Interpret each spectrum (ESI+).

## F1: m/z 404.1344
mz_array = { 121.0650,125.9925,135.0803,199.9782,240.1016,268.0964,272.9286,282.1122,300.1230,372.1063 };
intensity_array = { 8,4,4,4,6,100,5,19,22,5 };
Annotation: Tentative composition C20H22NO8+. (p = 0.61). RT = 6.7 min.
Peaks: 372.1063: C19H18NO7+; 300.1230: C17H18NO4+; 282.1122: C17H16NO3+; 268.0964: C16H14NO3+; 240.1016: C15H14NO2+; 135.0803: C9H11O+; 121.0650: C8H9O+

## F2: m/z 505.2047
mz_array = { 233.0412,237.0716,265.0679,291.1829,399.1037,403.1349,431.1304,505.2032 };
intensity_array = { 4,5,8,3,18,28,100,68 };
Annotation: Tentative composition C24H34NaO10+. This scan alone may not settle the call. (p = 0.82). RT = 6.7 min.
Peaks: 505.2032: precursor; 431.1304: C20H24NaO9+; 403.1349: C19H24NaO8+; 265.0679: C11H14NaO6+; 233.0412: C10H10NaO5+

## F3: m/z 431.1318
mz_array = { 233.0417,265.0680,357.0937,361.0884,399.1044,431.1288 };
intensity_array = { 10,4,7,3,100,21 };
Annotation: Tentative composition C22H23O9+. Possibly formed in the source. RT = 6.6 min

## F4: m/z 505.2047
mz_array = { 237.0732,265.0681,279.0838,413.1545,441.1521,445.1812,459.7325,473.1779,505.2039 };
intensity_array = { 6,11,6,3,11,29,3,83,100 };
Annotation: Ion C24H34NaO10+, likely [M+Na]+ of C24H34O10; structure open. (p = 0.81). RT = 6.7 min.
Peaks: 505.2039: precursor; 473.1779: C23H30NaO9+; 445.1812: C22H30NaO8+; 279.0838: C12H16NaO6+; 265.0681: C11H14NaO6+; 237.0732: C10H14NaO5+

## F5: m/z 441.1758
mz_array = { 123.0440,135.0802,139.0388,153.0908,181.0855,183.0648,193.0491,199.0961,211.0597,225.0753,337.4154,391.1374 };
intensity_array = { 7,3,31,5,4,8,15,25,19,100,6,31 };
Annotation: Ion C21H29O10+, likely [M+H]+ of C21H28O10; structure open. (p = 0.88). RT = 6.6 min.
Peaks: 391.1374: C20H23O8+; 225.0753: C11H13O5+; 211.0597: C10H11O5+; 199.0961: C10H15O4+; 193.0491: C10H9O4+; 183.0648: C9H11O4+; 181.0855: C10H13O3+; 153.0908: C9H13O2+; 139.0388: C7H7O3+; 123.0440: C7H7O2+

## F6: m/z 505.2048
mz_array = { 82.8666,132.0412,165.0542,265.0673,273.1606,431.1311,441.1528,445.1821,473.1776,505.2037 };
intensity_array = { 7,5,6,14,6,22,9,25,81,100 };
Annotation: Ion C24H34NaO10+, likely [M+Na]+ of C24H34O10; structure open. (p = 0.79). RT = 6.7 min.
Peaks: 505.2037: precursor; 473.1776: C23H30NaO9+; 445.1821: C22H30NaO8+; 431.1311: C20H24NaO9+; 265.0673: C11H14NaO6+; 165.0542: C9H9O3+

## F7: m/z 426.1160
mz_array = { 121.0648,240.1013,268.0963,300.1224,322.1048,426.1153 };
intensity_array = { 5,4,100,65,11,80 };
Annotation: Formula candidates: C20H21NNaO8+, score 0.55. If right, neutral C20H21NO8, [M+Na]+. If C20H21NNaO8+: main product ions: 322.1048 C17H17NNaO4+, 300.1224 C17H18NO4+, 268.0963 C16H14NO3+, 240.1013 C15H14NO2+, 121.0648 C8H9O+. RT = 6.7 min

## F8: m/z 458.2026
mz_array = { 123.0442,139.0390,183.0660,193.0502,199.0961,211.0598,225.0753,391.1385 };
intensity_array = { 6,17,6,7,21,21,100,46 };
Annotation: Tentative composition C21H32NO10+. Another ion of the same compound would help confirm this. (p = 0.55). RT = 6.7 min.
Peaks: 391.1385: C20H23O8+; 225.0753: C11H13O5+; 211.0598: C10H11O5+; 199.0961: C10H15O4+; 193.0502: C10H9O4+; 139.0390: C7H7O3+; 123.0442: C7H7O2+

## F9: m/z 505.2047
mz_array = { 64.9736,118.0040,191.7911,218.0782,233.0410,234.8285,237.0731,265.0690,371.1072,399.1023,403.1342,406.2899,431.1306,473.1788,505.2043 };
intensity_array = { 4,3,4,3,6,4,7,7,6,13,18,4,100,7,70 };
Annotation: Tentative composition C24H34NaO10+. This scan alone may not settle the call. (p = 0.81). RT = 6.7 min.
Peaks: 505.2043: precursor; 473.1788: C23H30NaO9+; 431.1306: C20H24NaO9+; 403.1342: C19H24NaO8+; 237.0731: C10H14NaO5+; 233.0410: C10H10NaO5+

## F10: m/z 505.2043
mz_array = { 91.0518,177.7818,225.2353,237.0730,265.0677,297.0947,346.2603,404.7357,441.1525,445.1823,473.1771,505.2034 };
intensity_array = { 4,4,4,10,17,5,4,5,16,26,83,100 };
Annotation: Ion C24H34NaO10+, likely [M+Na]+ of C24H34O10; structure open. (p = 0.80). RT = 6.7 min.
Peaks: 505.2034: precursor; 473.1771: C23H30NaO9+; 445.1823: C22H30NaO8+; 297.0947: C12H18NaO7+; 265.0677: C11H14NaO6+; 237.0730: C10H14NaO5+

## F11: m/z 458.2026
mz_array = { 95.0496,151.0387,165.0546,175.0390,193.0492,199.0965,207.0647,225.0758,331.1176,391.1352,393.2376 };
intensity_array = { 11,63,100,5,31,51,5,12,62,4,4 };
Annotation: Formula candidates: C21H32NO10+, score 0.60; C22H36NO5S2+, score 0.22. If right, neutral C21H28O10, [M+NH4]+. If C21H32NO10+: fragment formulas: 331.1176 C18H19O6+, 225.0758 C11H13O5+, 207.0647 C11H11O4+, 199.0965 C10H15O4+, 193.0492 C10H9O4+, 175.0390 C10H7O3+, 165.0546 C9H9O3+, 151.0387 C8H7O3+, 95.0496 C6H7O+. RT = 6.8 min

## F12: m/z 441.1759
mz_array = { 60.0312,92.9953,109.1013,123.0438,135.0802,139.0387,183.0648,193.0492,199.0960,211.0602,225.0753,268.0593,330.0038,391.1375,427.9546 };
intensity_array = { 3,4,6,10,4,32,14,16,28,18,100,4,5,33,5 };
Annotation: Ion C21H29O10+, likely [M+H]+ of C21H28O10; structure open. (p = 0.87). RT = 6.6 min.
Peaks: 391.1375: C20H23O8+; 225.0753: C11H13O5+; 211.0602: C10H11O5+; 199.0960: C10H15O4+; 193.0492: C10H9O4+; 183.0648: C9H11O4+; 139.0387: C7H7O3+; 135.0802: C9H11O+; 123.0438: C7H7O2+; 109.1013: C8H13+

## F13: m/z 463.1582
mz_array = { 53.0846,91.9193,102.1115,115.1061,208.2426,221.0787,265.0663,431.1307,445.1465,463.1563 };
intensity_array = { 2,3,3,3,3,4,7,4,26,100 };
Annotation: Formula candidates: C17H28N4O9P+, score 0.38; C22H24N4NaO6+, score 0.09. Mass differences fit H2O to 445.1465, CH4O to 431.1307. RT = 6.5 min

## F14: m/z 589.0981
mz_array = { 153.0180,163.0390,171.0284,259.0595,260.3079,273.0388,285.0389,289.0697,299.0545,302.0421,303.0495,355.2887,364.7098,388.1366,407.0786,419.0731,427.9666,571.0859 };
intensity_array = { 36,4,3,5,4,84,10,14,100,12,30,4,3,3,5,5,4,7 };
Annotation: Ion C30H21O13+, likely [M+H]+ of C30H20O13; structure open. (p = 0.88). RT = 6.8 min.
Peaks: 571.0859: C30H19O12+; 303.0495: C15H11O7+; 302.0421: C15H10O7+•; 299.0545: C16H11O6+; 289.0697: C15H13O6+; 285.0389: C15H9O6+; 273.0388: C14H9O6+; 259.0595: C14H11O5+; 163.0390: C9H7O3+; 153.0180: C7H5O4+

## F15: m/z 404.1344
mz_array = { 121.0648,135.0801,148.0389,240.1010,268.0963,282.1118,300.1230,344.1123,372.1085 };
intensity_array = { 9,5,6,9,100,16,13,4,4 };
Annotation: Tentative composition C20H22NO8+. (p = 0.61). RT = 6.7 min.
Peaks: 372.1085: C19H18NO7+; 344.1123: C18H18NO6+; 300.1230: C17H18NO4+; 282.1118: C17H16NO3+; 268.0963: C16H14NO3+; 240.1010: C15H14NO2+; 148.0389: C8H6NO2+; 135.0801: C9H11O+; 121.0648: C8H9O+

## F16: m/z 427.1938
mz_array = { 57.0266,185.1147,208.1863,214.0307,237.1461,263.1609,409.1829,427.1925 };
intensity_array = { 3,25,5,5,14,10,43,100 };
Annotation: Tentative composition C19H32NaO9+. Another ion of the same compound would help confirm this. (p = 0.76). RT = 6.5 min.
Peaks: 427.1925: precursor; 409.1829: C19H30NaO8+; 263.1609: C14H24NaO3+; 237.1461: C12H22NaO3+; 185.1147: C8H18NaO3+

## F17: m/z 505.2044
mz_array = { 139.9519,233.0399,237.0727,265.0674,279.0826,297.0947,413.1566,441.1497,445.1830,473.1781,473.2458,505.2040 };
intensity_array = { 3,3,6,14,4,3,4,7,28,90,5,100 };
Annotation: Ion C24H34NaO10+, likely [M+Na]+ of C24H34O10; structure open. (p = 0.80). RT = 6.7 min.
Peaks: 505.2040: precursor; 473.1781: C23H30NaO9+; 445.1830: C22H30NaO8+; 413.1566: C21H26NaO7+; 279.0826: C12H16NaO6+; 265.0674: C11H14NaO6+; 237.0727: C10H14NaO5+

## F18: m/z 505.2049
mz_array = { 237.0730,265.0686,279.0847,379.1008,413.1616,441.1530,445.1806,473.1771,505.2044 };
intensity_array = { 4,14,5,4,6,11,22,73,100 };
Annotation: Ion C24H34NaO10+, likely [M+Na]+ of C24H34O10; structure open. (p = 0.81). RT = 6.6 min.
Peaks: 505.2044: precursor; 473.1771: C23H30NaO9+; 265.0686: C11H14NaO6+; 237.0730: C10H14NaO5+

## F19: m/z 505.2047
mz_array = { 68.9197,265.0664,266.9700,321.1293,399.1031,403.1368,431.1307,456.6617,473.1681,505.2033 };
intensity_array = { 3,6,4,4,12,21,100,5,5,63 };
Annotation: Tentative composition C24H34NaO10+. This scan alone may not settle the call. (p = 0.83). RT = 6.8 min.
Peaks: 505.2033: precursor; 431.1307: C20H24NaO9+; 321.1293: C15H22NaO6+

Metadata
Source: Olea europaea
Mass spectrometer: Orbitrap Fusion
This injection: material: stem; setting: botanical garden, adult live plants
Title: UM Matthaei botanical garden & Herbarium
